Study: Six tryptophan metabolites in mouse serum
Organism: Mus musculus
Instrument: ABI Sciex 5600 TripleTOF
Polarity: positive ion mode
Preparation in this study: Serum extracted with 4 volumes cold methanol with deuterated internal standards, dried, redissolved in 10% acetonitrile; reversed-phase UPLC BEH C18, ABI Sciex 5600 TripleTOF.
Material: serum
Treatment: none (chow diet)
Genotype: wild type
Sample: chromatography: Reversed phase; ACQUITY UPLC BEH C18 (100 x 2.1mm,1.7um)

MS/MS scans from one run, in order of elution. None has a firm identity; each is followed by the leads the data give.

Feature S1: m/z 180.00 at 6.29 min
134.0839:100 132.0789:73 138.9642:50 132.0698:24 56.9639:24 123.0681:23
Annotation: Likely inorganic or metal-containing ion. A better scan would help confirm this. (p = 0.78)

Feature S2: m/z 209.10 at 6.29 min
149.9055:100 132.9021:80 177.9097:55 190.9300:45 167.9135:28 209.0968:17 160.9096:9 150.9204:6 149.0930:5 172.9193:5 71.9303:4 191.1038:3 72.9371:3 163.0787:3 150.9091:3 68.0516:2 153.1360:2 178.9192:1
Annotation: Likely inorganic or metal-containing ion. (p = 0.80) The spectrum may be mixed.

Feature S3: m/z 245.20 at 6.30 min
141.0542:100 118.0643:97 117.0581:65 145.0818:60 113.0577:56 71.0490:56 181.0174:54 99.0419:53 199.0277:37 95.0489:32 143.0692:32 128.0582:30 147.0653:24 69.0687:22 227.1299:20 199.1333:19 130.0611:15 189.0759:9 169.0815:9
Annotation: Likely inorganic or metal-containing ion. A better scan would help confirm this. (p = 0.78)

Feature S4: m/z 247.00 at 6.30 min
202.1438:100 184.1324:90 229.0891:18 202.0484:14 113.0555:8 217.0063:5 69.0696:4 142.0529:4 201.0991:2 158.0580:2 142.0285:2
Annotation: Likely inorganic or metal-containing ion. A better scan would help confirm this. (p = 0.78)

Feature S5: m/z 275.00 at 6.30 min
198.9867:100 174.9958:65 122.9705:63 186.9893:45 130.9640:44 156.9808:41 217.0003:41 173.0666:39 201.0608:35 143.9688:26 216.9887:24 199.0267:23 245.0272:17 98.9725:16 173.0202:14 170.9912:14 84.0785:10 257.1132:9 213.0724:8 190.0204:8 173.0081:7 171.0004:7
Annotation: Likely inorganic or metal-containing ion. A better scan would help confirm this. (p = 0.78)

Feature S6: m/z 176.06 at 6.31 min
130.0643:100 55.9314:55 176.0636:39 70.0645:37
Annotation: Likely inorganic or metal-containing ion. A better scan would help confirm this. (p = 0.78)

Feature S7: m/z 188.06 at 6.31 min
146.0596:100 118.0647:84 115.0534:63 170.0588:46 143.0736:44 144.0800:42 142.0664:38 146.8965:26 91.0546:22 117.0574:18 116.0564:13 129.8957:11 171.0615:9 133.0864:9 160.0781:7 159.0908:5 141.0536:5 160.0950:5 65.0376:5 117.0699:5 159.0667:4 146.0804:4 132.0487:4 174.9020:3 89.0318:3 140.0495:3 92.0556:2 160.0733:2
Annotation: Likely inorganic or metal-containing ion. A better scan would help confirm this. (p = 0.78)

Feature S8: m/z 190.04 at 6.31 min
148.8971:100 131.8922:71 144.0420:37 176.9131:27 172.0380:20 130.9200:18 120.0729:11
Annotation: Likely inorganic or metal-containing ion. (p = 0.80)
